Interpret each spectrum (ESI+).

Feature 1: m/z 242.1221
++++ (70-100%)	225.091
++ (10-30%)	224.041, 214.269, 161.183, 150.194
Tentative composition C12H20NO2S+. Much of the strong signal is not assigned to this ion. Elutes at 1.7 min.

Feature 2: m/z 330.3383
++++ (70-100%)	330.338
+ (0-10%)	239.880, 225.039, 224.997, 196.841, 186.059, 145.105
Tentative composition C20H44NO2+. Elutes at 1.7 min.

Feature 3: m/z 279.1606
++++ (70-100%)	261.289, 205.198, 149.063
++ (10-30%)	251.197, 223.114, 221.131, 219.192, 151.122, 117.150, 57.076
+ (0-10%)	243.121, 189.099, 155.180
Tentative composition C16H23O4+. This scan alone may not settle the call. Much of the strong signal is not assigned to this ion. Elutes at 2.0 min.

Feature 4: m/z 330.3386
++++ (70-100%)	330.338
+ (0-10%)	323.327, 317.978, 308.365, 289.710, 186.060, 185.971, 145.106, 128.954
Tentative composition C20H44NO2+. This scan alone may not settle the call. Elutes at 1.3 min.

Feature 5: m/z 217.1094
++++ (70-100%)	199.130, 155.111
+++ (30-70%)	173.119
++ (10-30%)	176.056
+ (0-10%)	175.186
Neutral losses: CO2 to 173.119. Fragments with one fitting formula: 173.119 C9H17O3+. Elutes at 1.9 min.

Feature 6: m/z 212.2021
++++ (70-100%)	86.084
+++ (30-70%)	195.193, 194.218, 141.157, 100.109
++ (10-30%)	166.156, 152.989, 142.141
Tentative composition C13H26NO+. This scan alone may not settle the call. Much of the strong signal is not assigned to this ion. Elutes at 1.4 min.

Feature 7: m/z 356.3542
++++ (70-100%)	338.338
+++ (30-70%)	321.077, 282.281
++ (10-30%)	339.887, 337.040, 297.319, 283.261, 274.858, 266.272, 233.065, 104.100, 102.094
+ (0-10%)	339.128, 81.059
C22H46NO2+; most likely C22H45NO2 as [M+H]+. No structure assigned. Much of the strong signal is not assigned to this ion. Elutes at 1.5 min.

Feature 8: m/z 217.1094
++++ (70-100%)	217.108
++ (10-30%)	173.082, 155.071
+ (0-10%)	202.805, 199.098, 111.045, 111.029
Neutral losses: H2O to 199.098. Fragments with one fitting formula: 173.082 C8H13O4+, 155.071 C8H11O3+, 111.045 C6H7O2+. Elutes at 1.9 min.

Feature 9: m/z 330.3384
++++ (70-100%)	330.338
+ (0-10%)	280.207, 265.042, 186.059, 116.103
Tentative composition C20H44NO2+. Elutes at 2.0 min.

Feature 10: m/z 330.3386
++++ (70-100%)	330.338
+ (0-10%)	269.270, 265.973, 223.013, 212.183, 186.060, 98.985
Tentative composition C20H44NO2+. This scan alone may not settle the call. Elutes at 1.8 min.

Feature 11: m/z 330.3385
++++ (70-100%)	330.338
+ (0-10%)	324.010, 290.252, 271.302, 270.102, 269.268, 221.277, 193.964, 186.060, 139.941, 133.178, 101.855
Ion formula C20H44NO2+; adduct and structure open. This scan alone may not settle the call. Elutes at 0.9 min.

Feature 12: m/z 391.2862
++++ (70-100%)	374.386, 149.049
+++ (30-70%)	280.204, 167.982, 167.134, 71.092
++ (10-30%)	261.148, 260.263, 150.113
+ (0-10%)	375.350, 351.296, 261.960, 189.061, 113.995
Tentative composition C24H39O4+. This scan alone may not settle the call. Much of the strong signal is not assigned to this ion. Elutes at 1.3 min.

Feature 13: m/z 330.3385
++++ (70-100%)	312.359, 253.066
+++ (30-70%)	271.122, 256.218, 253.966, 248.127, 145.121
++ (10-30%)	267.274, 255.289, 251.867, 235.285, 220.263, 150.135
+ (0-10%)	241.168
Tentative composition C20H44NO2+. This scan alone may not settle the call. Much of the strong signal is not assigned to this ion. Elutes at 0.9 min.

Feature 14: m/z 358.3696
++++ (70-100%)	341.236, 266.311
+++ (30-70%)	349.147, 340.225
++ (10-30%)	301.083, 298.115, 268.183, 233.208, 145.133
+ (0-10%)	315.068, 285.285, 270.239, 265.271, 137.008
Tentative composition C22H48NO2+. Much of the strong signal is not assigned to this ion. Elutes at 1.7 min.

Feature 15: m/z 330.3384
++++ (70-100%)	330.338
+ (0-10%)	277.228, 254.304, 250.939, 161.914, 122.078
Tentative composition C20H44NO2+. Elutes at 1.5 min.

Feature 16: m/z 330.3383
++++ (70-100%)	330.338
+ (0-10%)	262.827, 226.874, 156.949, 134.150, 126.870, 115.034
Tentative composition C20H44NO2+. Elutes at 1.1 min.

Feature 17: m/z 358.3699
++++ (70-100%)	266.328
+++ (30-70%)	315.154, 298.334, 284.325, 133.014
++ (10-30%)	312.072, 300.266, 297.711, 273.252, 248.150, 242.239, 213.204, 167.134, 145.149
Ion formula C22H48NO2+; adduct and structure open. This scan alone may not settle the call. Much of the strong signal is not assigned to this ion. Elutes at 1.0 min.

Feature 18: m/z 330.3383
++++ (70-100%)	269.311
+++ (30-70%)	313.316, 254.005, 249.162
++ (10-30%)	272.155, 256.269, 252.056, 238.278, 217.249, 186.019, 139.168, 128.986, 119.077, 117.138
Tentative composition C20H44NO2+. Much of the strong signal is not assigned to this ion. Elutes at 1.7 min.

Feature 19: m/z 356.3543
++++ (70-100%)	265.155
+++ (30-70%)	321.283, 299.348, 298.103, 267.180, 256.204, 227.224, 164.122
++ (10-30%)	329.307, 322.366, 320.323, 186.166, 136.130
Tentative composition C22H46NO2+. This scan alone may not settle the call. Much of the strong signal is not assigned to this ion. Elutes at 0.9 min.

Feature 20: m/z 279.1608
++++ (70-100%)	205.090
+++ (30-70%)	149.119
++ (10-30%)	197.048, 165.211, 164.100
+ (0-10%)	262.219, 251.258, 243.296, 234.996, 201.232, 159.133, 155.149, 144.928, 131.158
Tentative composition C16H23O4+. This scan alone may not settle the call. Much of the strong signal is not assigned to this ion. Elutes at 1.6 min.

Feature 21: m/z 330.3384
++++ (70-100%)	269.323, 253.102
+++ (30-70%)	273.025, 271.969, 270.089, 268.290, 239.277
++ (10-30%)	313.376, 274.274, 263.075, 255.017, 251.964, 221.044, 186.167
Tentative composition C20H44NO2+. This scan alone may not settle the call. Much of the strong signal is not assigned to this ion. Elutes at 1.5 min.

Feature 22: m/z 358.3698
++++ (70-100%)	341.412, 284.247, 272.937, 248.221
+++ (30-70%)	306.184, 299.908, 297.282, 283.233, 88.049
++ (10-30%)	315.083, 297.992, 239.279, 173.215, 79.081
Tentative composition C22H48NO2+. This scan alone may not settle the call. Much of the strong signal is not assigned to this ion. Elutes at 2.1 min.

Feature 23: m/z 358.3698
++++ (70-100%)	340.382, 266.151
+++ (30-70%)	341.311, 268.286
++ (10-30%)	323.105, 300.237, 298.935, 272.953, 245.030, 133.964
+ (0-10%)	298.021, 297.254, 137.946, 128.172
Tentative composition C22H48NO2+. This scan alone may not settle the call. Much of the strong signal is not assigned to this ion. Elutes at 1.3 min.

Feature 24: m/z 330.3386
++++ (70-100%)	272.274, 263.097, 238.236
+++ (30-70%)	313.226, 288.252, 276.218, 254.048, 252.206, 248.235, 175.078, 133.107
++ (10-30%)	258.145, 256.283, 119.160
Tentative composition C20H44NO2+. This scan alone may not settle the call. Much of the strong signal is not assigned to this ion. Elutes at 1.3 min.

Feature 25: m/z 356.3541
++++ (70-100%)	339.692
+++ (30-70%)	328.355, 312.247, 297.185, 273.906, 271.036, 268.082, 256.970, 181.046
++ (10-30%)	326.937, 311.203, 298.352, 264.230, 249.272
Tentative composition C22H46NO2+. This scan alone may not settle the call. Much of the strong signal is not assigned to this ion. Elutes at 1.8 min.

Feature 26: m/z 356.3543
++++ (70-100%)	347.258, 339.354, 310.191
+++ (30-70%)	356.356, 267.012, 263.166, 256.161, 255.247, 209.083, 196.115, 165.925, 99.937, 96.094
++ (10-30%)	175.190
Tentative composition C22H46NO2+. This scan alone may not settle the call. Much of the strong signal is not assigned to this ion. Elutes at 1.3 min.

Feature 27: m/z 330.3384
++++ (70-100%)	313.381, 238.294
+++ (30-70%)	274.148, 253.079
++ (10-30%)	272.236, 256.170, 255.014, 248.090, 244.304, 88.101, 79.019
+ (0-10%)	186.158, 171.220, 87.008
Tentative composition C20H44NO2+. Much of the strong signal is not assigned to this ion. Elutes at 2.0 min.

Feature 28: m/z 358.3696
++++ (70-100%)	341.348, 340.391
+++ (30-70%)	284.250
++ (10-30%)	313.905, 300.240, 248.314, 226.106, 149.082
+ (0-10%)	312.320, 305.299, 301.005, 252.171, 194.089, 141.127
Tentative composition C22H48NO2+. Much of the strong signal is not assigned to this ion. Elutes at 1.9 min.

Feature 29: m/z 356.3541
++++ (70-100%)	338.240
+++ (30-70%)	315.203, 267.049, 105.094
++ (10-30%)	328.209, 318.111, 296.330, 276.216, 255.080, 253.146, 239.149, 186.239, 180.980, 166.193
Tentative composition C22H46NO2+. Much of the strong signal is not assigned to this ion. Elutes at 2.0 min.

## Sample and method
Source: Homo sapiens
MS platform: LTQ Orbitrap Velos
Study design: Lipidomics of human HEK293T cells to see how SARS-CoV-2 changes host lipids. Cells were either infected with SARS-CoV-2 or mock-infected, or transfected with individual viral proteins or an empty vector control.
Material: cells
Treatment: viral protein M plasmid
Strain: HEK293T
Time: 48 h
Dataset: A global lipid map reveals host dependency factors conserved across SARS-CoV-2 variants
